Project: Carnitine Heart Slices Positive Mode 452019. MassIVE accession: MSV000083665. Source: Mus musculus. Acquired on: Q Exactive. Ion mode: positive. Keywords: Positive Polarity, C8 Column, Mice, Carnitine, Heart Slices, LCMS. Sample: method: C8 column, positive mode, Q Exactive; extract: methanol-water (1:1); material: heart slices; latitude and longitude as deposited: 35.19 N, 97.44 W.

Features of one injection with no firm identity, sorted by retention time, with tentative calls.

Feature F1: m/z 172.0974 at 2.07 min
+++, > 30 %: 126.0915 [C7H12NO+ loss of CH2O2],172.0967 [C8H14NO3+ (precursor)]. ++, 10–30 %: 55.0550 [C4H7+],70.0294 [C3H4NO+],72.0450 [C3H6NO+],89.0714,130.9664,170.0960. +, ≤ 10 %: 57.0706 [C4H9+],59.0499 [C3H7O+],67.0548,68.0501 [C4H6N+],70.0658 [C4H8N+],72.0814 [C4H10N+],81.0704 [C6H9+ loss of C2H5NO3],83.0496 [C5H7O+ loss of C3H7NO2],83.0861 [C6H11+ loss of C2H3NO3],84.0449 [C4H6NO+ loss of C4H8O2],89.9403,98.0969 [C6H12N+ loss of C2H2O3],108.0811 [C7H10N+ loss of CH2O2 + H2O],111.0443 [C6H7O2+ loss of C2H7NO],122.0193,127.0950,131.9298,132.0036,148.9770,150.0141.
Call: Best ion formula, uncertain: C8H14NO3+.

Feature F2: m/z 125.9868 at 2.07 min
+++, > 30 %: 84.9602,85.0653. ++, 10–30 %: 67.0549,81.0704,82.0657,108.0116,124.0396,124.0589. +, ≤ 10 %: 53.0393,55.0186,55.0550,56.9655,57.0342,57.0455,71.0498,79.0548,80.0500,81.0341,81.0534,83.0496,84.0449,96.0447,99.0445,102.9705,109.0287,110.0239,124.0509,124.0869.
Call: No confident formula. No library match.

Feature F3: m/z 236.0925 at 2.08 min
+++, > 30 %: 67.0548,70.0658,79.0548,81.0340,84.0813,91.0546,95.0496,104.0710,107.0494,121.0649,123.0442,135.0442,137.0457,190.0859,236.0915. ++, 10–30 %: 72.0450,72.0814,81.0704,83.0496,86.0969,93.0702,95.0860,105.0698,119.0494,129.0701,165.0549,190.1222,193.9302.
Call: Neutral losses: C5H7NO3 to 107.0494. Candidate ion formulas, none certain: C12H14NO4+ (87% of fragment height). Top candidate: [M+H]+ of C12H13NO4. If C12H14NO4+: peaks explained: 190.0859 C11H12NO2+, 165.0549 C9H9O3+, 135.0442 C8H7O2+, 129.0701 C10H9+, 123.0442 C7H7O2+, 121.0649 C8H9O+, 119.0494 C8H7O+, 107.0494 C7H7O+, 105.0698 C8H9+, 104.0710 C4H10NO2+, 95.0860 C7H11+, 95.0496 C6H7O+, 93.0702 C7H9+, 91.0546 C7H7+, 84.0813 C5H10N+, 83.0496 C5H7O+, 81.0704 C6H9+, 81.0340 C5H5O+, 79.0548 C6H7+, 72.0814 C4H10N+, 72.0450 C3H6NO+, 70.0658 C4H8N+, 67.0548 C5H7+. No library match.

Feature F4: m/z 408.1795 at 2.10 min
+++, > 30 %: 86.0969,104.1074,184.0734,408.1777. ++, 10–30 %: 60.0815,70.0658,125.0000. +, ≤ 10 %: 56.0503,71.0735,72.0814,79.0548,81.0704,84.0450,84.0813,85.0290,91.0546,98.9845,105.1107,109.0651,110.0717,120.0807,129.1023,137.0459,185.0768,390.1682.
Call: Low-mass fragments fit 109.0651 C7H9O+, 104.1074 C5H14NO+, 86.0969 C5H12N+, 84.0813 C5H10N+, 70.0658 C4H8N+, 60.0815 C3H10N+. Often a marker: 104.1074 (choline); isomers are possible. No confident formula. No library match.

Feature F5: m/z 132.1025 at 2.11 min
+++, > 30 %: 86.0969 [C5H12N+ loss of CH2O2],90.0554 [C3H8NO2+ loss of C3H6]. ++, 10–30 %: 105.0702,122.0195. +, ≤ 10 %: 69.0705,74.0242,79.0550,80.9931,84.0815,87.0558,87.1001,89.9404,91.0543,99.0037,103.0547,107.9506,130.1592,132.1019 [C6H14NO2+ (precursor)].
Call: [M+H]+ of C6H13NO2; a weak lead is Leucine, CC(C)CC(N)C(=O)O or something close to it.
Structure candidates for C6H13NO2 [M+H]+, most likely first: 0.62 Leucine, CC(C)CC(N)C(=O)O | 0.05 Isoleucine, CCC(C)C(N)C(=O)O | 0.33 none of these

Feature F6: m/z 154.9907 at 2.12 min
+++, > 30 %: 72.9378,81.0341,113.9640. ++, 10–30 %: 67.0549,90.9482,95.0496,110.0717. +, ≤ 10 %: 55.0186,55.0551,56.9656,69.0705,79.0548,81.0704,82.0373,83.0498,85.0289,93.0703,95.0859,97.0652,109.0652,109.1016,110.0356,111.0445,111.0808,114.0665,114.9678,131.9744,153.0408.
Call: Probably not a sample metabolite as such: iron adduct ion, FeC4H7N2O+.

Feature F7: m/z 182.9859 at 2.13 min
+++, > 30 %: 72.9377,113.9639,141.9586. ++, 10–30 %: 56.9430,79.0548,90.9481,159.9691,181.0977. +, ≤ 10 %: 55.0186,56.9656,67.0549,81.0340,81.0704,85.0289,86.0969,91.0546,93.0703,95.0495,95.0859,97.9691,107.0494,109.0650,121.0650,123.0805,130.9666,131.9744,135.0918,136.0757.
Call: Probably not a sample metabolite as such: iron adduct ion, FeC5H7N2O2+.

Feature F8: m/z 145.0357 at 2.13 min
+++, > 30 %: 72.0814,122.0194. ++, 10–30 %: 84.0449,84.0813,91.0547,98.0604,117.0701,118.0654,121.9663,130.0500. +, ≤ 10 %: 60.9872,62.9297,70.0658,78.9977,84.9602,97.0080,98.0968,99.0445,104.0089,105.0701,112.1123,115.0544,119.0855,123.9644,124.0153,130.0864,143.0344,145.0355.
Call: Low-mass fragments fit 99.0445 C5H7O2+, 84.0449 C4H6NO+. Often a marker: 84.0449 (glutamate or glutamine fragment); isomers are possible. No confident formula. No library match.

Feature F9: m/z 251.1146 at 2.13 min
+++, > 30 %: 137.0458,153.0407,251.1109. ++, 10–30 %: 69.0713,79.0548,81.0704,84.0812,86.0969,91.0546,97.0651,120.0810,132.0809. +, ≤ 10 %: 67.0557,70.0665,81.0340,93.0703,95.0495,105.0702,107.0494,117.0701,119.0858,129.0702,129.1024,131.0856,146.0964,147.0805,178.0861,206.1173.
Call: Low-mass fragments fit 146.0964 C10H12N+, 132.0809 C9H10N+, 129.0702 C10H9+, 120.0810 C8H10N+, 117.0701 C9H9+, 107.0494 C7H7O+, 105.0702 C8H9+, 97.0651 C6H9O+, 93.0703 C7H9+, 91.0546 C7H7+, 86.0969 C5H12N+, 84.0812 C5H10N+, 81.0704 C6H9+, 81.0340 C5H5O+, 79.0548 C6H7+. Often a marker: 86.0969 (leucine or isoleucine immonium); isomers are possible. Candidate ion formulas, none certain: C11H15N4O3+ (88% of fragment height). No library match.

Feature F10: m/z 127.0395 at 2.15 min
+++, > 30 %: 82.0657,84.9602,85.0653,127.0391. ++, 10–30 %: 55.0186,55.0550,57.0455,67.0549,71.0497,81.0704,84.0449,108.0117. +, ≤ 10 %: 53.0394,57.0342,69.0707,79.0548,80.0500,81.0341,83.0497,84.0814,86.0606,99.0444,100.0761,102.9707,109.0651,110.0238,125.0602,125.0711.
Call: Best ion formula, uncertain: C6H7O3+. The call may need more than this one scan. Some main peaks are unassigned, so the spectrum may be mixed.

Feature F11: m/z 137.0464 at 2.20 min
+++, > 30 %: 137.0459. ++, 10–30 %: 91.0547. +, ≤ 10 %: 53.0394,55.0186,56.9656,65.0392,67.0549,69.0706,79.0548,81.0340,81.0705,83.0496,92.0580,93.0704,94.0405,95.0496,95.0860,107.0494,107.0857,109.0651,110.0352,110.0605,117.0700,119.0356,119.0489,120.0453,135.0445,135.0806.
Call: Best ion formula, uncertain: C5H5N4O+. A better scan would help confirm this.

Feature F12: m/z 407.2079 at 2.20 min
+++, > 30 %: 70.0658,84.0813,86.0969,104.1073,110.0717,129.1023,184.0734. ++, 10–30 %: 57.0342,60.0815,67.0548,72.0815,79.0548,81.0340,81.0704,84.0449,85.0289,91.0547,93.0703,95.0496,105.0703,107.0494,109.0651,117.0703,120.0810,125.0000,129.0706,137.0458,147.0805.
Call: Low-mass fragments fit 129.0706 C10H9+, 120.0810 C8H10N+, 117.0703 C9H9+, 110.0717 C5H8N3+, 109.0651 C7H9O+, 107.0494 C7H7O+, 105.0703 C8H9+, 104.1073 C5H14NO+, 95.0496 C6H7O+, 93.0703 C7H9+, 91.0547 C7H7+, 86.0969 C5H12N+, 85.0289 C4H5O2+, 84.0813 C5H10N+, 84.0449 C4H6NO+, 81.0704 C6H9+, 81.0340 C5H5O+, 79.0548 C6H7+, 72.0815 C4H10N+, 70.0658 C4H8N+, 67.0548 C5H7+, 60.0815 C3H10N+, 57.0342 C3H5O+. Often a marker: 120.0810 (phenylalanine immonium), 110.0717 (histidine immonium), 104.1073 (choline); isomers are possible. No confident formula. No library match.

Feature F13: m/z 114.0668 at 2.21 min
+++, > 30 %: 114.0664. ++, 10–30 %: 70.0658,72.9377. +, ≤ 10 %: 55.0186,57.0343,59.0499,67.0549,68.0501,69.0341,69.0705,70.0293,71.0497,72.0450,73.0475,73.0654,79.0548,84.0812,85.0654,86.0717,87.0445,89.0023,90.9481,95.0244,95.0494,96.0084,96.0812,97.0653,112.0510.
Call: Neutral losses: CO to 86.0717. Low-mass fragments fit 112.0510 C4H6N3O+, 97.0653 C6H9O+, 87.0445 C4H7O2+, 85.0654 C5H9O+, 72.0450 C3H6NO+, 71.0497 C4H7O+, 70.0658 C4H8N+, 70.0293 C3H4NO+, 69.0705 C5H9+, 69.0341 C4H5O+, 68.0501 C4H6N+, 67.0549 C5H7+, 59.0499 C3H7O+, 55.0186 C3H3O+. Often a marker: 70.0658 (proline immonium); isomers are possible. No confident formula. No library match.

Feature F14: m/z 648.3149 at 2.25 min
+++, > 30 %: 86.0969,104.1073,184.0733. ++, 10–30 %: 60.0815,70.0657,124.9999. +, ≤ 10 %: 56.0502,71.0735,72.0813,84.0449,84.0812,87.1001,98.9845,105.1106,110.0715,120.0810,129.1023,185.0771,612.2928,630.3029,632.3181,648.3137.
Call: Low-mass fragments fit 104.1073 C5H14NO+, 86.0969 C5H12N+, 84.0812 C5H10N+, 70.0657 C4H8N+, 60.0815 C3H10N+. Often a marker: 104.1073 (choline), 70.0657 (proline immonium); isomers are possible. No confident formula. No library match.

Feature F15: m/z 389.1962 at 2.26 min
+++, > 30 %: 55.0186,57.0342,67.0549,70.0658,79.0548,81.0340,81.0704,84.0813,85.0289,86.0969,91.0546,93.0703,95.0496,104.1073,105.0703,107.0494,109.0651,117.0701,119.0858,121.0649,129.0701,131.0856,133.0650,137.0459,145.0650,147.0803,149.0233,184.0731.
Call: Candidate ion formulas, none certain: C23H25N4O2+ (95% of fragment height). Top candidate: [M+H]+ of C23H24N4O2. If C23H25N4O2+: assigned ions: 147.0803 C10H11O+, 145.0650 C10H9O+, 137.0459 C5H5N4O+, 133.0650 C9H9O+, 131.0856 C10H11+, 129.0701 C10H9+, 121.0649 C8H9O+, 119.0858 C9H11+, 117.0701 C9H9+, 109.0651 C7H9O+, 107.0494 C7H7O+, 105.0703 C8H9+, 104.1073 C5H14NO+, 95.0496 C6H7O+, 93.0703 C7H9+, 91.0546 C7H7+, 86.0969 C5H12N+, 85.0289 C4H5O2+, 84.0813 C5H10N+, 81.0704 C6H9+, 81.0340 C5H5O+, 79.0548 C6H7+, 70.0658 C4H8N+, 67.0549 C5H7+, 57.0342 C3H5O+, 55.0186 C3H3O+. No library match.

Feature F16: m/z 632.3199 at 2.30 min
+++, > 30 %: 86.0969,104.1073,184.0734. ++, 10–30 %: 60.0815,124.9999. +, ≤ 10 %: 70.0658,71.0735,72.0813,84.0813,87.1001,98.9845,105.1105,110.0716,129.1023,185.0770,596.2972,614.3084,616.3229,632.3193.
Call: Low-mass fragments fit 104.1073 C5H14NO+, 86.0969 C5H12N+, 84.0813 C5H10N+, 70.0658 C4H8N+, 60.0815 C3H10N+. Often a marker: 104.1073 (choline); isomers are possible. No confident formula. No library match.

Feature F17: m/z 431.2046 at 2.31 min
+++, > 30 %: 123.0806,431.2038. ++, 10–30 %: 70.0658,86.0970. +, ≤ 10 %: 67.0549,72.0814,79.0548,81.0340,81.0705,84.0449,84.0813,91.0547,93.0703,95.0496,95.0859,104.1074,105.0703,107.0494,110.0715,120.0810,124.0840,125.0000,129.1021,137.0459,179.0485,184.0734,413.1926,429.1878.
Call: Low-mass fragments fit 120.0810 C8H10N+, 110.0715 C5H8N3+, 105.0703 C8H9+, 104.1074 C5H14NO+, 95.0859 C7H11+, 95.0496 C6H7O+, 93.0703 C7H9+, 91.0547 C7H7+, 86.0970 C5H12N+, 84.0813 C5H10N+, 84.0449 C4H6NO+, 81.0705 C6H9+, 81.0340 C5H5O+, 79.0548 C6H7+, 72.0814 C4H10N+, 70.0658 C4H8N+, 67.0549 C5H7+. Often a marker: 104.1074 (choline), 84.0813 (lysine or pipecolate immonium), 70.0658 (proline immonium); isomers are possible. No confident formula. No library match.

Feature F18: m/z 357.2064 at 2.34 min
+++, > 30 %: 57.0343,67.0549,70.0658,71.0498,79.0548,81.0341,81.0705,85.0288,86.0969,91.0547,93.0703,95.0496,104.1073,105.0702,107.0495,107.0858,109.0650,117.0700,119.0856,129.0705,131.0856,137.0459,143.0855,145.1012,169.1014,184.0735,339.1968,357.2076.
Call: Neutral losses: H2O to 339.1968. Low-mass fragments fit 169.1014 C13H13+, 145.1012 C11H13+, 143.0855 C11H11+, 131.0856 C10H11+, 129.0705 C10H9+, 119.0856 C9H11+, 117.0700 C9H9+, 107.0858 C8H11+, 107.0495 C7H7O+, 105.0702 C8H9+, 104.1073 C5H14NO+, 95.0496 C6H7O+, 93.0703 C7H9+, 91.0547 C7H7+, 86.0969 C5H12N+, 85.0288 C4H5O2+, 81.0705 C6H9+, 81.0341 C5H5O+, 79.0548 C6H7+, 71.0498 C4H7O+, 70.0658 C4H8N+, 67.0549 C5H7+, 57.0343 C3H5O+. Often a marker: 104.1073 (choline), 91.0547 (benzyl or tropylium), 70.0658 (proline immonium); isomers are possible. No confident formula. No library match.

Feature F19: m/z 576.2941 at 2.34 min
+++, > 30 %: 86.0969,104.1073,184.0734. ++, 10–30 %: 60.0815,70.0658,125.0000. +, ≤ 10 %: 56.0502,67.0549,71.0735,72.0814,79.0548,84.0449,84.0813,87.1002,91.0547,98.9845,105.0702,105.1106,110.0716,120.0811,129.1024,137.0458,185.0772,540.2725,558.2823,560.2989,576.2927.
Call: Low-mass fragments fit 104.1073 C5H14NO+, 86.0969 C5H12N+, 84.0813 C5H10N+, 70.0658 C4H8N+, 60.0815 C3H10N+. Often a marker: 104.1073 (choline); isomers are possible. No confident formula. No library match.
